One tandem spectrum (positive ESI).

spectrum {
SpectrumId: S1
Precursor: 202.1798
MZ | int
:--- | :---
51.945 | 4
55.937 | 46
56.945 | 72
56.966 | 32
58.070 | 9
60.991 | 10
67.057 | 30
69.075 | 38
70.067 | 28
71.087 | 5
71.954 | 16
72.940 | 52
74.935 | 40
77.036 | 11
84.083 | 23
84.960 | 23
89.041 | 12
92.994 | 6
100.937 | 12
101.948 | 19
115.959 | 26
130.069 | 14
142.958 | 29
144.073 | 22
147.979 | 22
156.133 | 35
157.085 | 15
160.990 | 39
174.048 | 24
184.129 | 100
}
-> Tentative composition C11H24NO2+. Some main peaks are unassigned, so the spectrum may be mixed. Retention 13.8 min.

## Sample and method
Source given for the study: vinegar
Acquired on: Agilent 5977B,  TripleTOF5600
Material: commercial vinegar
Study: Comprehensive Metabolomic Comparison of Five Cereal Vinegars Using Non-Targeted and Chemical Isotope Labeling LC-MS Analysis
Tags: GC-MS, LC-MS
Accession: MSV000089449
